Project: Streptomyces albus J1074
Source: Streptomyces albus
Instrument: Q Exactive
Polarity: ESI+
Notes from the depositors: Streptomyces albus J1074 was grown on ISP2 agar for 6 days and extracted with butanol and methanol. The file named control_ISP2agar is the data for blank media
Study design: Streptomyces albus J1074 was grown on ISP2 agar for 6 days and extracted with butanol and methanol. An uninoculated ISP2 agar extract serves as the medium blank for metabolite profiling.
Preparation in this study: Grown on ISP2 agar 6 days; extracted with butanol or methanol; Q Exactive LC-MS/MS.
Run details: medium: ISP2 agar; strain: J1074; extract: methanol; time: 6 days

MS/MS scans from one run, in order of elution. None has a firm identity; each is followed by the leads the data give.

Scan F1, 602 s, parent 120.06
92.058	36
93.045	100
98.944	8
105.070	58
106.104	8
Formula: undetermined. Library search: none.

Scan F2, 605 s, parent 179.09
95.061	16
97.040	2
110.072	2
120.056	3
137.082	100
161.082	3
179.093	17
By mass alone: 95.061 C5H7N2+. Formula: undetermined. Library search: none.

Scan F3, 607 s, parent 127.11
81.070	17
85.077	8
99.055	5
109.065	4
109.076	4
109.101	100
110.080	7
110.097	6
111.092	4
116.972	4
By mass alone: 85.077 C4H9N2+, 81.070 C6H9+. Formula: undetermined. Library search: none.

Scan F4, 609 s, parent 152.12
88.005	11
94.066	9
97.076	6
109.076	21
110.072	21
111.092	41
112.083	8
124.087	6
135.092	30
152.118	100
By mass alone: 135.092 C8H11N2+, 124.087 C6H10N3+, 111.092 C6H11N2+, 109.076 C6H9N2+, 97.076 C5H9N2+, 94.066 C6H8N+. Formula: undetermined. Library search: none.

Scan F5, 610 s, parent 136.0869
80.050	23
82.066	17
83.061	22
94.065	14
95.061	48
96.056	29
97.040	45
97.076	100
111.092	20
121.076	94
By mass alone: 121.076 C7H9N2+, 95.061 C5H7N2+, 94.065 C6H8N+, 83.061 C4H7N2+, 82.066 C5H8N+, 80.050 C5H6N+. Formula: undetermined. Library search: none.

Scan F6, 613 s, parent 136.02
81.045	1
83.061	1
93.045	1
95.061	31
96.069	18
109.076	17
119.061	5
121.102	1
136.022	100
Formula: undetermined. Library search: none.

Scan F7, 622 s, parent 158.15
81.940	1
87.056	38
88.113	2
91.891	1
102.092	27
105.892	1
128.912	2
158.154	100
Formula: undetermined. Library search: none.

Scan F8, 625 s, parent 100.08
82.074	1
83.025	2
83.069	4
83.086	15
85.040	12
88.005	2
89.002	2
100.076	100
Formula: undetermined. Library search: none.

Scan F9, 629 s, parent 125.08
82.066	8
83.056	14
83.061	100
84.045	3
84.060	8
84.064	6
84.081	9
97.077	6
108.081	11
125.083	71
Formula: undetermined. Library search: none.

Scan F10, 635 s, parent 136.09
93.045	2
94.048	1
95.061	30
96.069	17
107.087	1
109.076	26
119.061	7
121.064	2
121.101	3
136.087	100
Formula: undetermined. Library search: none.

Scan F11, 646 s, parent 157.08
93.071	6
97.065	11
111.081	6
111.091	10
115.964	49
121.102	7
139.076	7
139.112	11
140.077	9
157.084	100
Best ion formula, uncertain: C6H10N3O2+. The selected precursor is its M+1 isotope peak.

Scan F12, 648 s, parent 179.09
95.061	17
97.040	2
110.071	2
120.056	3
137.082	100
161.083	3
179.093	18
By mass alone: 95.061 C5H7N2+. Formula: undetermined. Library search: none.

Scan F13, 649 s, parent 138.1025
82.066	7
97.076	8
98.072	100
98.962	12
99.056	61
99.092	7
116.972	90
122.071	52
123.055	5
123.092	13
By mass alone: 123.092 C7H11N2+, 97.076 C5H9N2+, 82.066 C5H8N+. Formula: undetermined. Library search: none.

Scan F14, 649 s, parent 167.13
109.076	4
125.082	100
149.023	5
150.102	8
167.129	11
By mass alone: 150.102 C8H12N3+. Formula: undetermined. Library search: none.

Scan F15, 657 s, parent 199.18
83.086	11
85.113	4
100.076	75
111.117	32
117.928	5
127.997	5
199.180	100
By mass alone: 111.117 C8H15+, 100.076 C5H10NO+, 83.086 C6H11+. Formula: undetermined. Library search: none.
